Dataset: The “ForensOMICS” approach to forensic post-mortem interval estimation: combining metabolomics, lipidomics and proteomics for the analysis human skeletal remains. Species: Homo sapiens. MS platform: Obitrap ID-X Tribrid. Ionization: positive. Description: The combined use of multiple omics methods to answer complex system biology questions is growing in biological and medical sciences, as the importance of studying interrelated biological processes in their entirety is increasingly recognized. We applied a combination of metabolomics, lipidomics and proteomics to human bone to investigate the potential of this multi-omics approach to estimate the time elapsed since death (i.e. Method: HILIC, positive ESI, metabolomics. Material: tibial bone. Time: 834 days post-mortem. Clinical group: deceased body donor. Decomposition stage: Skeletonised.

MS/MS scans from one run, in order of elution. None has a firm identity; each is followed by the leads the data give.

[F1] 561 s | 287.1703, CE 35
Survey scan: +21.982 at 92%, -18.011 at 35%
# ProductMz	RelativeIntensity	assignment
86.060	100	C4H8NO+
216.134	65	C9H18N3O3+ (C3H5NO lost)
185.091	38	C8H13N2O3+ (C4H10N2O lost)
171.076	32	C7H11N2O3+ (C5H12N2O lost)
157.096	30	C7H13N2O2+ (C5H10N2O2 lost)
103.086	29	C4H11N2O+ (C8H12N2O3 lost)
144.890	22
175.824	20
Assignment: Ion formula probably C12H23N4O4+. This ion alone may not settle the call. Confidence 0.57.

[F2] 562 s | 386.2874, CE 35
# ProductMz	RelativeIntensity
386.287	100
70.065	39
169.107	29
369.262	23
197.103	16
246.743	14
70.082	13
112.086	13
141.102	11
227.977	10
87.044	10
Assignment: No annotation.

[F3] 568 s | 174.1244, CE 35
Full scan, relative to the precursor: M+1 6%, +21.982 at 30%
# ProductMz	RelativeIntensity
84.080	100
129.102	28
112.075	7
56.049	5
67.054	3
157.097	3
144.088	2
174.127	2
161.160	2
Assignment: Neutral losses: CH3NO to 129.102.

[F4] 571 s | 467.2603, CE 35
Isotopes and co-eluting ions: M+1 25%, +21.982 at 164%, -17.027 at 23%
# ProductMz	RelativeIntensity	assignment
467.260	100	precursor
70.065	26	C4H8N+
171.076	14	C7H11N2O3+
370.208	13	C18H30N2O6+•
200.138	13	C9H18N3O2+
155.081	12	C7H11N2O2+
339.167	9	C18H21N5O2+•
402.748	8
90.062	7
108.990	7
226.119	7	C12H18O4+•
89.098	7
103.927	7
88.045	7
77.073	6
Assignment: Ion formula probably C21H35N6O6+. This ion alone may not settle the call. Confidence 0.55.

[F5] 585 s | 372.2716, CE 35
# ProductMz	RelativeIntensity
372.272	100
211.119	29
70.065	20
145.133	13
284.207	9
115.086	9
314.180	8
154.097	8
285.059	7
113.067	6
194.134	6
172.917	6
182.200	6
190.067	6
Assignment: Unassigned.

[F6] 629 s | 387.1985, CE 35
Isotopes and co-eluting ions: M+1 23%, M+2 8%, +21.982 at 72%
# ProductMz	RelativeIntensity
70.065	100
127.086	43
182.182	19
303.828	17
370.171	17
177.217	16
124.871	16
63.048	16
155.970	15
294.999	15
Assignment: Neutral losses: NH3 to 370.171.

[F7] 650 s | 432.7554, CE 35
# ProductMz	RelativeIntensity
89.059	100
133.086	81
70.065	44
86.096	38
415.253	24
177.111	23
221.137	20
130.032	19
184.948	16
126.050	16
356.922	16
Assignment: No annotation. The spectrum may be mixed.

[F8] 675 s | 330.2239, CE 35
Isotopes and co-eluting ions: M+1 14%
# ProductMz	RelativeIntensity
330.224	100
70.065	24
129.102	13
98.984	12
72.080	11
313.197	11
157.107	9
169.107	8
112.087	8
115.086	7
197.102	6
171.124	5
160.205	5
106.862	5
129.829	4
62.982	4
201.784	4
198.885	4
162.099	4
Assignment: Neutral losses: NH3 to 313.197.

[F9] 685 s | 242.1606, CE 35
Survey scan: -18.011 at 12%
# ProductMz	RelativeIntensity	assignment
70.065	100	C4H8N+ (C6H12N4O2 lost)
224.150	18	C10H18N5O+ (H2O lost)
60.055	16
112.086	14	C5H10N3+ (C5H10N2O2 lost)
56.026	12
Assignment: Ion formula probably C10H20N5O2+. Confidence 0.56.
Possible structures for C10H19N5O2 [M+H]+ (probability): NC(N)=NCCCC(N)C(=O)N1CCCC1=O (in silico), p=0.10; C=C(C)C(=O)NC(=O)C(N)CCCN=C(N)N, p=0.07; other, p=0.83

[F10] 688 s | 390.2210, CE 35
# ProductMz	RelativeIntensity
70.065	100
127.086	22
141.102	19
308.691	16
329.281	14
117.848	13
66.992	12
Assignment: No annotation. The spectrum may be mixed.

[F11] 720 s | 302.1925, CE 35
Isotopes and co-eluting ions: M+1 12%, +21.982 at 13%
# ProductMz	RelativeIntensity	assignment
302.192	100	precursor
70.065	41	C4H8N+
246.818	19
157.862	18
80.936	18
115.087	16	C5H11N2O+ (C6H13N5O2 lost)
84.935	16
61.065	15	C3H9O+
Assignment: Ion C11H24N7O3+, likely [M+H]+ of C11H23N7O3; structure open. A better scan would help confirm this. Confidence 0.92.

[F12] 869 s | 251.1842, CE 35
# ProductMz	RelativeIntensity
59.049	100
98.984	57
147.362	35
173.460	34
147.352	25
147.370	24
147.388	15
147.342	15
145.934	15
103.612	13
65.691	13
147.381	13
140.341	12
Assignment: Ion formula C12H27O5+; adduct and structure open. A better scan would help confirm this. Some main peaks are unassigned, so the spectrum may be mixed. The spectrum may be mixed.
